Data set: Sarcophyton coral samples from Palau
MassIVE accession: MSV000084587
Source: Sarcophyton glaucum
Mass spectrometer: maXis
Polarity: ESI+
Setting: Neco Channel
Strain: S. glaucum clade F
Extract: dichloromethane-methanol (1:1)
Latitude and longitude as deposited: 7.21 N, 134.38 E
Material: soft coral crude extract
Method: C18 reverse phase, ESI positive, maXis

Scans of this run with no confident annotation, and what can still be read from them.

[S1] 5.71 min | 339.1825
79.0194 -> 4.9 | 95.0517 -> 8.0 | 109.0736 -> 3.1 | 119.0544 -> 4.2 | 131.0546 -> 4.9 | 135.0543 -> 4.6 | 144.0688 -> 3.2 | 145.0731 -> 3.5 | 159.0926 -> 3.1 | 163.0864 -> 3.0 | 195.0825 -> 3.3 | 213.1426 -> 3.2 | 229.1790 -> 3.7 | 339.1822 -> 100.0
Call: Unknown.

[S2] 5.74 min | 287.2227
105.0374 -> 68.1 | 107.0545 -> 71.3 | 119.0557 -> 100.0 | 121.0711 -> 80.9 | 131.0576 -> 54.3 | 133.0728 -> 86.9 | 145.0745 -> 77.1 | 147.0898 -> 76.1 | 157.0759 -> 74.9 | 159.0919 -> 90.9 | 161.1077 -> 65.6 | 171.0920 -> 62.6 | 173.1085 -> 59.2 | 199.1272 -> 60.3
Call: By mass alone: 171.0920 C11H11N2+, 161.1077 C10H13N2+, 159.0919 C10H11N2+, 157.0759 C10H9N2+.

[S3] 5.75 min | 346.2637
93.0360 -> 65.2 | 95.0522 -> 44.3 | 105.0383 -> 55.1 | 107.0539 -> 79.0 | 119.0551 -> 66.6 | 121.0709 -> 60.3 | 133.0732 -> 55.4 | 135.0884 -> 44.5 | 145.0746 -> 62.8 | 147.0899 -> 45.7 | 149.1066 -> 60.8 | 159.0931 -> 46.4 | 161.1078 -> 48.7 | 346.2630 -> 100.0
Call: Unknown.

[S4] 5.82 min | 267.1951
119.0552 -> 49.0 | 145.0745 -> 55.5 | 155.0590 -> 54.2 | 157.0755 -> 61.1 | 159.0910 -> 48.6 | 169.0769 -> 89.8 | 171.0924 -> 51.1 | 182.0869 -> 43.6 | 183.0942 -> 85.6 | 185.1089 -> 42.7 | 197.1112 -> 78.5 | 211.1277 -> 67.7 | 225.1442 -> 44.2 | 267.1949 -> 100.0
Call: No annotation.

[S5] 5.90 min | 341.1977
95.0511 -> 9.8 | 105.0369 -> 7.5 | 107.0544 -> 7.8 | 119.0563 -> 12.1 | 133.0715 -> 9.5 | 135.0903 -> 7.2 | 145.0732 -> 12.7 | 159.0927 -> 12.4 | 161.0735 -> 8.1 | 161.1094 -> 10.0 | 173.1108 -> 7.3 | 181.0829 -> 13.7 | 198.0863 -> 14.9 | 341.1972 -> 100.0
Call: No confident match or formula.

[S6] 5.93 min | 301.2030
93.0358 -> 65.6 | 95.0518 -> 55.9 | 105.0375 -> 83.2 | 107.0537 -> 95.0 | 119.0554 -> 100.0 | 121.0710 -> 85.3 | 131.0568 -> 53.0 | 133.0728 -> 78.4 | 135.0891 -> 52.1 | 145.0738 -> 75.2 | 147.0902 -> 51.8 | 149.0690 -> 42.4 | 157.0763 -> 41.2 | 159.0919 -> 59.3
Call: By mass alone: 159.0919 C10H11N2+, 157.0763 C10H9N2+.

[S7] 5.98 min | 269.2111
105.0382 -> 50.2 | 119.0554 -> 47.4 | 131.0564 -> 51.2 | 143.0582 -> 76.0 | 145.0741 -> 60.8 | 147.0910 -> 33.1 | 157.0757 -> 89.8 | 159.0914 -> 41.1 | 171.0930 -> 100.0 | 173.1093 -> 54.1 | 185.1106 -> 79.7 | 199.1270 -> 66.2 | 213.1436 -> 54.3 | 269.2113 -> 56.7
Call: Unknown.

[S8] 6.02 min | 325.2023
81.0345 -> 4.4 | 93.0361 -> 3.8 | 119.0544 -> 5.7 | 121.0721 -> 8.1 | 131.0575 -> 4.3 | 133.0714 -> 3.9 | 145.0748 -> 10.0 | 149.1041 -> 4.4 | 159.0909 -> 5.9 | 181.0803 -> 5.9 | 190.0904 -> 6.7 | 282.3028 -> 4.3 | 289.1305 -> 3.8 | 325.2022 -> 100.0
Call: No confident match or formula.

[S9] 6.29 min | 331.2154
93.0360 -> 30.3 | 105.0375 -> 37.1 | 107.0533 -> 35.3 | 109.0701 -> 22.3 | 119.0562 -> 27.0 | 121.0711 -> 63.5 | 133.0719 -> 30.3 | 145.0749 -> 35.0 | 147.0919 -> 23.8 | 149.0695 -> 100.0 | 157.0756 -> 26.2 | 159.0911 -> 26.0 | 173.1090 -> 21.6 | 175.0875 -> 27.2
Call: By mass alone: 159.0911 C10H11N2+, 157.0756 C10H9N2+, 147.0919 C9H11N2+.

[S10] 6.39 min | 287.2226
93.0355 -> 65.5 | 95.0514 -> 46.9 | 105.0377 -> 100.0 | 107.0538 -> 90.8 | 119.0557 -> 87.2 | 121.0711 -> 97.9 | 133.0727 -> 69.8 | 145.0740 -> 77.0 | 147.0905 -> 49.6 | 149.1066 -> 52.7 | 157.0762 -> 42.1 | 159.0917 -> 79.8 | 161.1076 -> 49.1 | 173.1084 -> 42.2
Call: By mass alone: 161.1076 C10H13N2+, 159.0917 C10H11N2+, 157.0762 C10H9N2+.

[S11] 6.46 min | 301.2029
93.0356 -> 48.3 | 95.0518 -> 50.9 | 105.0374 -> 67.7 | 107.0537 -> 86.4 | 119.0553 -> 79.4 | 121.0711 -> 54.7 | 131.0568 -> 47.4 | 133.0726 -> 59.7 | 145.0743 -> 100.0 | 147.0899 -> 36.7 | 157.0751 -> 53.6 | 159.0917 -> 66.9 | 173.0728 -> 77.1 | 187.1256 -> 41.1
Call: By mass alone: 159.0917 C10H11N2+.

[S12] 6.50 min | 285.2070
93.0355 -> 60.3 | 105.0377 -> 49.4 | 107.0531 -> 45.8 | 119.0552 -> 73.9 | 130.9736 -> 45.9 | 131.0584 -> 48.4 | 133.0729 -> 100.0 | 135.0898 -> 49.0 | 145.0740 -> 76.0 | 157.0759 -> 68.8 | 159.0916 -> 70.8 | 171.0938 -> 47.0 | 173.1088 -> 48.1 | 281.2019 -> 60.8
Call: By mass alone: 159.0916 C10H11N2+, 157.0759 C10H9N2+.

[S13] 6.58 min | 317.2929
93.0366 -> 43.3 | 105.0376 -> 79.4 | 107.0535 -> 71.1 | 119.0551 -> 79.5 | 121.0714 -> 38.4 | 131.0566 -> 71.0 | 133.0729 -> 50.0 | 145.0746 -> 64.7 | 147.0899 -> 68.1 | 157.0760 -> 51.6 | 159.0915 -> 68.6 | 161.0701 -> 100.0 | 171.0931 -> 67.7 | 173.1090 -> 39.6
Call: Unknown.

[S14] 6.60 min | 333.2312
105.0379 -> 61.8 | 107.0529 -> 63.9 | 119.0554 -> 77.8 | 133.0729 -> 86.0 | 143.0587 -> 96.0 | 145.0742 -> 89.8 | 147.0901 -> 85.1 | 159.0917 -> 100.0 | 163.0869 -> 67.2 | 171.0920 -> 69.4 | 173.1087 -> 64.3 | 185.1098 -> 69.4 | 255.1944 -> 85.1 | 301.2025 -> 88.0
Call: By mass alone: 171.0920 C11H11N2+, 159.0917 C10H11N2+.

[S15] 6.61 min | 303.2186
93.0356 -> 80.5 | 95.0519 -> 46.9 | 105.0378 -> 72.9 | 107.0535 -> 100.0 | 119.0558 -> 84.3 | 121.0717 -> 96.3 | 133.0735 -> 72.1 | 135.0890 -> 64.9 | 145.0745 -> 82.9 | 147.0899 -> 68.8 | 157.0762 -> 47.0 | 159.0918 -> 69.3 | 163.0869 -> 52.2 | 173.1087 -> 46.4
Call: By mass alone: 159.0918 C10H11N2+, 157.0762 C10H9N2+.

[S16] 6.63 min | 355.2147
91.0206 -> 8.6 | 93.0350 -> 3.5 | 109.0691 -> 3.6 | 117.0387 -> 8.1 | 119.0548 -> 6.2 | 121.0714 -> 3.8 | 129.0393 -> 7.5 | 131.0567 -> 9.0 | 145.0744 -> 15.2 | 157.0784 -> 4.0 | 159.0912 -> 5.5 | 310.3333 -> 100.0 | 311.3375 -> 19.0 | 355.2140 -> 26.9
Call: Best ion formula, uncertain: C23H28N2Na+. A better scan would help confirm this. Some main peaks are unassigned, so the spectrum may be mixed.

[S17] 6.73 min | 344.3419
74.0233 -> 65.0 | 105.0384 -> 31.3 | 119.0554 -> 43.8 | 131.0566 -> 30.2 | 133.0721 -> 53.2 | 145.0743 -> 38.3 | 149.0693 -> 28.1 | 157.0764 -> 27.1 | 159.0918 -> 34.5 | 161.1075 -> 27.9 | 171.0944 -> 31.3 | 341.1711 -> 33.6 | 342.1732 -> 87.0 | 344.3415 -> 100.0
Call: By mass alone: 74.0233 C2H4NO2+.

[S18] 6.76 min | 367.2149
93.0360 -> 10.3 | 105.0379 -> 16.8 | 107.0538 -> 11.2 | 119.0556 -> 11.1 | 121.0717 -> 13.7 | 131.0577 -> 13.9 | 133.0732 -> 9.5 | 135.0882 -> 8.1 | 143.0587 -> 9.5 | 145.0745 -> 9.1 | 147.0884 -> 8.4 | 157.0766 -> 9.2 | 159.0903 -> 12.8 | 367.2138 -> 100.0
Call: Unassigned.

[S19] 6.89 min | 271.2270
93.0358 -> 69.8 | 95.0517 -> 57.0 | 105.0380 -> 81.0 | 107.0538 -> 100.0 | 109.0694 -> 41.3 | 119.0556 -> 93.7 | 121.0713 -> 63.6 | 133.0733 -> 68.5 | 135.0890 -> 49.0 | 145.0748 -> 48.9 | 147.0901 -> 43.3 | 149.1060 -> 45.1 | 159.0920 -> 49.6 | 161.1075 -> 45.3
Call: Not annotated.

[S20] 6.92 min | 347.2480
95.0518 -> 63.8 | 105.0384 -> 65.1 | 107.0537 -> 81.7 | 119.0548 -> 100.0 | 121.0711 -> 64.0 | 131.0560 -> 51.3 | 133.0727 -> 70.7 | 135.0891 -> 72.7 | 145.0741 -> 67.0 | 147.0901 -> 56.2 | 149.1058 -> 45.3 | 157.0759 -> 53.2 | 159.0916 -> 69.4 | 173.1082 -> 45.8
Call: By mass alone: 159.0916 C10H11N2+, 157.0759 C10H9N2+.

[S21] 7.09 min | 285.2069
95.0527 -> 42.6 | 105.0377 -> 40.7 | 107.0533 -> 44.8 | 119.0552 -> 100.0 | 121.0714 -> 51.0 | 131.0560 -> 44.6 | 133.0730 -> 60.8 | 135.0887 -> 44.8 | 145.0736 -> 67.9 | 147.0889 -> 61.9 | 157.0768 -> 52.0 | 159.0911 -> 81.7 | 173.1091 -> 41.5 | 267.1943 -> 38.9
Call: No annotation.

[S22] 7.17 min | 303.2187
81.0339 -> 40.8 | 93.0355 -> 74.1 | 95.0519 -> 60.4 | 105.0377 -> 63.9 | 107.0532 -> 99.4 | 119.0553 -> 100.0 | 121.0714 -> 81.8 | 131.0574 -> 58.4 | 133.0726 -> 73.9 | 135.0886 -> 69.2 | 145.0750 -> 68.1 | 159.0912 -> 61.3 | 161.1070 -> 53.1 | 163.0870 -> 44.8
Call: By mass alone: 161.1070 C10H13N2+, 159.0912 C10H11N2+, 81.0339 C5H5O+.

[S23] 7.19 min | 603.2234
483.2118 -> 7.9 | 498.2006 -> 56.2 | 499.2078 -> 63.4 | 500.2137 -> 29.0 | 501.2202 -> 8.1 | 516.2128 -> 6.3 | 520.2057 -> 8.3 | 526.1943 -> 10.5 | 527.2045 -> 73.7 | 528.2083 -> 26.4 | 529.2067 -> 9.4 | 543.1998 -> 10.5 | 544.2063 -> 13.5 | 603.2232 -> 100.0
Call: Formula candidates: C33H30F3N4O4+ 0.10. Precursor loses C2H4O2 to 543.1998.

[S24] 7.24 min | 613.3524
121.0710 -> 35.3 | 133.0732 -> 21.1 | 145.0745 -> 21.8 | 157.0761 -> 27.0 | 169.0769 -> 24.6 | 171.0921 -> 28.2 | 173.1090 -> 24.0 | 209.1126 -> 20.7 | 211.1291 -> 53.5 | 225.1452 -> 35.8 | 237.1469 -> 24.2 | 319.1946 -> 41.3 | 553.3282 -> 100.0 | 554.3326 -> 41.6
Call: By mass alone: 171.0921 C11H11N2+, 157.0761 C10H9N2+.

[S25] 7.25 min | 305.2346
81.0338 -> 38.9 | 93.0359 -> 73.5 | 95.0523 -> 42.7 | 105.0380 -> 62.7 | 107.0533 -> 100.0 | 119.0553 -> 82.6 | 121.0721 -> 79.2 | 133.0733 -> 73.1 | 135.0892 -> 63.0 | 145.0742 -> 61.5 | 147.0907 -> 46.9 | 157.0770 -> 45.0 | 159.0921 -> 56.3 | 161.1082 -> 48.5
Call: By mass alone: 159.0921 C10H11N2+, 81.0338 C5H5O+.

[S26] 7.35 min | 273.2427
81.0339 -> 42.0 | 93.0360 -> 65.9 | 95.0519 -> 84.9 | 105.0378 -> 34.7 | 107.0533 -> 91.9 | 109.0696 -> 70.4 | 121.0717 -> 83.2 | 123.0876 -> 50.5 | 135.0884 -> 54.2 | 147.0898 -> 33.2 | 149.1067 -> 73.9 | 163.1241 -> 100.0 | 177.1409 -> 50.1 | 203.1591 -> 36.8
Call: No annotation.

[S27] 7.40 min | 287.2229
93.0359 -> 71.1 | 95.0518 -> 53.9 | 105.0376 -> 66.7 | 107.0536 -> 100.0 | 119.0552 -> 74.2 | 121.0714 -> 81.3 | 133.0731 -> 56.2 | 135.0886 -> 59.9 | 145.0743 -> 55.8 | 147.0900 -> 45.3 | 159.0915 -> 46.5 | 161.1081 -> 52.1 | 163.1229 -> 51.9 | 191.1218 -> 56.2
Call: By mass alone: 163.1229 C10H15N2+, 159.0915 C10H11N2+.

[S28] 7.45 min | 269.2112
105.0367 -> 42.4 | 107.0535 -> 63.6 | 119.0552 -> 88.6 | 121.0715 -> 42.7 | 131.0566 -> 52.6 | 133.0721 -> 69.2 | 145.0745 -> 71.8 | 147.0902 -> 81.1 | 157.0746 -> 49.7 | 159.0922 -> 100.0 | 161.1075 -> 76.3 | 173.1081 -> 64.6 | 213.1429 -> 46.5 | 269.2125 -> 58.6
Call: No annotation.

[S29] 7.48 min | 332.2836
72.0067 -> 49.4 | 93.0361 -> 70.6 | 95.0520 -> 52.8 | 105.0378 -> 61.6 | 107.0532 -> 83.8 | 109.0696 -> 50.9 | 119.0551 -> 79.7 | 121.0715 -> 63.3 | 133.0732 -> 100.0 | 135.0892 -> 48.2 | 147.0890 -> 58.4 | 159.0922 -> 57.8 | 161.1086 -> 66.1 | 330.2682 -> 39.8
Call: No confident match or formula.
